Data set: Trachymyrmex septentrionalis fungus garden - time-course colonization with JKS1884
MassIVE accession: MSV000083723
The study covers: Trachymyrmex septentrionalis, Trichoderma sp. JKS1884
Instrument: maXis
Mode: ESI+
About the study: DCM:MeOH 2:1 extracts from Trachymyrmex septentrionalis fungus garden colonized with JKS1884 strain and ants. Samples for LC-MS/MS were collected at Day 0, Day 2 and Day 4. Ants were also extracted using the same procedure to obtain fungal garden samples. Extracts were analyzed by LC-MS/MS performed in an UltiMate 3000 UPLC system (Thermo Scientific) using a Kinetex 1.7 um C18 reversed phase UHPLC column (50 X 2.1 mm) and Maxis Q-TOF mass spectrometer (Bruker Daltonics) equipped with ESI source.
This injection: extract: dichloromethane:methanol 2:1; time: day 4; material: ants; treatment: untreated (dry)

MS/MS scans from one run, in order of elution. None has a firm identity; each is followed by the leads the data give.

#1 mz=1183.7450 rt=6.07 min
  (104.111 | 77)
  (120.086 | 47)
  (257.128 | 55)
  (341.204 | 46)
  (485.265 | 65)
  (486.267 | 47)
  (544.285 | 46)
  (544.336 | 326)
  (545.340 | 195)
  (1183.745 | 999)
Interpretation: Ion formula probably C57H100N12NaO13+. This ion alone may not settle the call.

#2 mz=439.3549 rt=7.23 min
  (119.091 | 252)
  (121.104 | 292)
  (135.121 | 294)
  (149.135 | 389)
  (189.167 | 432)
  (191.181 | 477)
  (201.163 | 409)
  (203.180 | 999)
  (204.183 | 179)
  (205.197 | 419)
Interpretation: Composition C30H47O2+; not identified further. A better scan would help confirm this. Some main peaks are unassigned, so the spectrum may be mixed.

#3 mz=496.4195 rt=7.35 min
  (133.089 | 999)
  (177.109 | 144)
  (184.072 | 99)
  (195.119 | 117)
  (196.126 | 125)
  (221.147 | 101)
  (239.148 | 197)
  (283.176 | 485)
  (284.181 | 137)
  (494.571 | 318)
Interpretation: Ion formula probably C26H58NO7+.
Assigned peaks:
283.176: C12H27O7+

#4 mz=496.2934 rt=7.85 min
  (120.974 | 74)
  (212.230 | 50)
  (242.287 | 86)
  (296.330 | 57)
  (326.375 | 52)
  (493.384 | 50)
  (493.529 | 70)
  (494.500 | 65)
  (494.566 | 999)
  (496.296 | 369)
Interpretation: Ion formula probably C28H44NNaO3P+. This ion alone may not settle the call. Some main peaks are unassigned, so the spectrum may be mixed.

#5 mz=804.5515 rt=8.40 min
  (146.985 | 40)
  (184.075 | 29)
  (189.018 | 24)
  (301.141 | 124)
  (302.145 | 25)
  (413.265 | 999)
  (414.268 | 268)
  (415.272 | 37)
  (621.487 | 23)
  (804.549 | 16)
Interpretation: Ion formula probably C46H79NO8P+. Likely class: Glycerophospholipids. A better scan would help confirm this.

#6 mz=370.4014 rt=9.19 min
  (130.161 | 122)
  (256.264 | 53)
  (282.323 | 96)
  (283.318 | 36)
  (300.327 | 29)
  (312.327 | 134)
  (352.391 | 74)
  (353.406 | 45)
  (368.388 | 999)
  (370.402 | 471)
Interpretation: Composition C24H52NO+; not identified further. A better scan would help confirm this.
